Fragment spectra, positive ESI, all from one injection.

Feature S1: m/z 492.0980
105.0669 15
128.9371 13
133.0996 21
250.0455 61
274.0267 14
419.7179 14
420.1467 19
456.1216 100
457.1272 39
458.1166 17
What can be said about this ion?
Mass differences fit HCl to 456.1216. It comes off at 5.5 min.

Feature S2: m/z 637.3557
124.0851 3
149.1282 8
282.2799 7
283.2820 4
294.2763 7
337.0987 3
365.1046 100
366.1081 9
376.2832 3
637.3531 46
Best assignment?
Ion formula probably C32H54NaO11+. (p = 0.60). It comes off at 5.6 min.
Peaks:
- 365.1046 C12H22NaO11+
- 637.3531 C32H54NaO11+ (precursor)

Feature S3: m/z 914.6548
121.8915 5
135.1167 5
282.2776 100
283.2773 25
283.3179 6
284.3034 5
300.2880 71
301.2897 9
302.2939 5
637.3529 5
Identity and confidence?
Ion formula probably C50H92NO13+. It comes off at 5.7 min.

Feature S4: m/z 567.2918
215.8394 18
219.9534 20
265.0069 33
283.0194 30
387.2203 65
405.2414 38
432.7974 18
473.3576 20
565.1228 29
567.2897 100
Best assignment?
Mass differences fit C6H10O5 to 405.2414. It comes off at 6.1 min.

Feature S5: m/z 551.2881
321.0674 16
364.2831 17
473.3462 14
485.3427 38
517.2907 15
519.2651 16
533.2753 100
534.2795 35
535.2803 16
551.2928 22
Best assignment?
C31H35N8O2+; most likely C31H34N8O2 as [M+H]+. No structure assigned. Some main peaks are unassigned, so the spectrum may be mixed. It comes off at 7.0 min.

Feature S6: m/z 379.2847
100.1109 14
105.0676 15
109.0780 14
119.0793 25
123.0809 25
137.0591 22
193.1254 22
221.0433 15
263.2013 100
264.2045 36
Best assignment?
Ion formula probably C23H39O4+. Some main peaks are unassigned, so the spectrum may be mixed. It comes off at 8.5 min.

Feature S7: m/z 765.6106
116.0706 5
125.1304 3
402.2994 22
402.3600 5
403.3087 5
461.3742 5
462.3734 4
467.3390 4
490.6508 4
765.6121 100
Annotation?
Fragments with one fitting formula: 116.0706 C5H10NO2+. It comes off at 8.6 min.

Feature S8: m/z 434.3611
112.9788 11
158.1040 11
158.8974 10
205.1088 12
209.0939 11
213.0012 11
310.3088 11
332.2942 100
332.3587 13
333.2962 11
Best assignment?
Tentative formulas, best first: C27H48NO3+ 0.14. It comes off at 8.6 min.

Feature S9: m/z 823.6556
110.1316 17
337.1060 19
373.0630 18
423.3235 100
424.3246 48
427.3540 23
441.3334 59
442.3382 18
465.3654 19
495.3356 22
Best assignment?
Ion formula probably C54H88NaO4+. Some main peaks are unassigned, so the spectrum may be mixed. It comes off at 9.1 min.

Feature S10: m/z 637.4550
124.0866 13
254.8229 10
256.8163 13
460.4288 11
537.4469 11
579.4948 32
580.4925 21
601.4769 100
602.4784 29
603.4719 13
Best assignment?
Mass differences fit HCl to 601.4769. Fragments with one fitting formula: 124.0866 C6H10N3+. It comes off at 10.4 min.

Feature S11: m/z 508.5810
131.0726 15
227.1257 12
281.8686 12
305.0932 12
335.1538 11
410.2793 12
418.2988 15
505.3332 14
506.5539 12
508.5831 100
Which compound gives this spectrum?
Ion formula probably C35H74N+. Some main peaks are unassigned, so the spectrum may be mixed. It comes off at 10.6 min.

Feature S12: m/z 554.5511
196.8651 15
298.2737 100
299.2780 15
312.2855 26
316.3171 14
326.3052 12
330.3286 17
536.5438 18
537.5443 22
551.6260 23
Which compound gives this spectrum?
Ion formula probably C35H72NO3+. Some main peaks are unassigned, so the spectrum may be mixed. It comes off at 12.7 min.

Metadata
Source given for the study: Porites
Instrument: maXis
Method: maXis QTOF
Data set: Coral Interface Metabolomics
